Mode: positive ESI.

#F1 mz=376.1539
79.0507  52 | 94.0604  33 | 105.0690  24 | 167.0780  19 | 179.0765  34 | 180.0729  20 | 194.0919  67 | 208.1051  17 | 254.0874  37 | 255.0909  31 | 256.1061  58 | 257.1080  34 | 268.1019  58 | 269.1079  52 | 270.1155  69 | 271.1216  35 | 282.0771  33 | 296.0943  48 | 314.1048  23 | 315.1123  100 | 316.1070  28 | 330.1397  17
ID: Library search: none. Formula: undetermined. Retention time: 86 s.

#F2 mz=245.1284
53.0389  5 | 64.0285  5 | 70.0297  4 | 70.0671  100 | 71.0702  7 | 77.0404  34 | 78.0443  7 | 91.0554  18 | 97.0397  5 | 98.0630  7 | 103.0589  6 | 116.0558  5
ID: C14H17N2O2+; most likely C14H16N2O2 as [M+H]+. No structure assigned. Some main peaks are unassigned, so the spectrum may be mixed. Retention time: 81 s.

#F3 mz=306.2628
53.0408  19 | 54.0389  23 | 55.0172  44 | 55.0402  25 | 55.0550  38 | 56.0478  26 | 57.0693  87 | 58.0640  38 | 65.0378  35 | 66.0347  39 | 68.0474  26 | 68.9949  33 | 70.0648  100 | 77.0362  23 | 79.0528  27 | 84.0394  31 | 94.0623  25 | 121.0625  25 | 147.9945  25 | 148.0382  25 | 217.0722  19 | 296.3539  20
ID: C16H36NO4+; most likely C16H35NO4 as [M+H]+. No structure assigned. This scan alone may not settle the call. Estimated probability 0.74. Retention time: 89 s.
Peaks:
55.0172 C3H3O+
55.0550 C4H7+
56.0478 C3H6N+
57.0693 C4H9+
58.0640 C3H8N+
65.0378 C5H5+
66.0347 C4H4N+
70.0648 C4H8N+
79.0528 C6H7+
Structure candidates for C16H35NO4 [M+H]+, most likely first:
2-[2-[2-(2-hydroxyethoxy)ethyl-octylamino]ethoxy]ethanol, CCCCCCCCN(CCOCCO)CCOCCO, p=0.15
other, p=0.85

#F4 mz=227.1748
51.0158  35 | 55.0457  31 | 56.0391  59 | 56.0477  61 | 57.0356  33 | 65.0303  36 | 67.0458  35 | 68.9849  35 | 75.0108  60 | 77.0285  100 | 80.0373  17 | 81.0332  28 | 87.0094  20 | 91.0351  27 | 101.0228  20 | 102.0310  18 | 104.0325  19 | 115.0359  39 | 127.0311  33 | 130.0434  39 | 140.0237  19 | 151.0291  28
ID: Tentative composition C12H23N2O2+. This scan alone may not settle the call. Some main peaks are unassigned, so the spectrum may be mixed. Retention time: 90 s.

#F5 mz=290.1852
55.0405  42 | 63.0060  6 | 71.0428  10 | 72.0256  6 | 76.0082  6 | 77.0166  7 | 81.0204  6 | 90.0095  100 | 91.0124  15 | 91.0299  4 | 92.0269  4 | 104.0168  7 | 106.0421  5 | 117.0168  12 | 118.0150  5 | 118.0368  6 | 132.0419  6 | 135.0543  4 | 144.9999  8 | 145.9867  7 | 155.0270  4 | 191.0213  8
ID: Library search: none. Tentative formulas, best first: C14H29NO3P+, score 0.12. Retention time: 94 s.

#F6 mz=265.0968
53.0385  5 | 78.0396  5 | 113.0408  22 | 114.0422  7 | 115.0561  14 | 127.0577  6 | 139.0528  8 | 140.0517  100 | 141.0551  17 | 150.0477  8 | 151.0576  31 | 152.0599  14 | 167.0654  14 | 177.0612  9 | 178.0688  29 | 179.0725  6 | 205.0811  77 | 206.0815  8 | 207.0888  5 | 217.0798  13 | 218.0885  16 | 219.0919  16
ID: C16H13N2O2+; most likely C16H12N2O2 as [M+H]+. No structure assigned. Some main peaks are unassigned, so the spectrum may be mixed. Retention time: 79 s.

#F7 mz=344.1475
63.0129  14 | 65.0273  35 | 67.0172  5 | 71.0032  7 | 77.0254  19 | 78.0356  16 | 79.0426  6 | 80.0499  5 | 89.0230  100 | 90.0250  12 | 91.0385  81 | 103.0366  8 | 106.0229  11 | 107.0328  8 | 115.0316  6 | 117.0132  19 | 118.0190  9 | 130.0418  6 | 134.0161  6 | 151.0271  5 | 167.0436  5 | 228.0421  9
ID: [M+H]+ of C19H21NO5; probably n-feruloyl-3-methoxytyramine, COc1cc(C=CC(=O)NCCc2ccc(O)c(OC)c2)ccc1O or a near isomer. This scan alone may not settle the call. Estimated probability 0.77. Retention time: 95 s.
Peaks:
67.0172 C4H3O+
80.0499 C5H6N+
89.0230 C3H5O3+
91.0385 C3H7O3+
107.0328 C3H7O4+
Structure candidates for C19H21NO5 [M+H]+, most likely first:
n-feruloyl-3-methoxytyramine, COc1cc(C=CC(=O)NCCc2ccc(O)c(OC)c2)ccc1O, p=0.27
Feruloyl O-methyldopamine, COc1ccc(CCNC(=O)C=Cc2ccc(O)c(OC)c2)cc1O, p=0.04
COc1ccc(C=CC(=O)NCCc2ccc(O)c(OC)c2)cc1O, p=0.03
other, p=0.66

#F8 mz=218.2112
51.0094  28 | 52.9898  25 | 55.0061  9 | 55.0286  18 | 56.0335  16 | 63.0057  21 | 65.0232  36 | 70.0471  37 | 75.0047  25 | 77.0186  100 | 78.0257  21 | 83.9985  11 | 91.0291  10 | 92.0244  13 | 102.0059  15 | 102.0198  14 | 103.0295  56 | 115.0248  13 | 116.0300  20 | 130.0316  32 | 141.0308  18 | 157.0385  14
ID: Tentative composition C12H28NO2+. This scan alone may not settle the call. Some main peaks are unassigned, so the spectrum may be mixed. Retention time: 84 s.

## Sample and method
Source: Antarctic bacteria
Acquired on: Agilent QTOF
Study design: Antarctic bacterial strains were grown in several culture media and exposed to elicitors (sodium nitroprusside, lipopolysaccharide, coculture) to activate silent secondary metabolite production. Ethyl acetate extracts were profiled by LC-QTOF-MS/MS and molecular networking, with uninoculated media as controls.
Treatment: sodium nitroprusside (SNP)
Medium: YES
Data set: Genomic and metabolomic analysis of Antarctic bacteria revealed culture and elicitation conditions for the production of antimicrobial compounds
Keywords: Metabolome, Antarctic, Bacteria
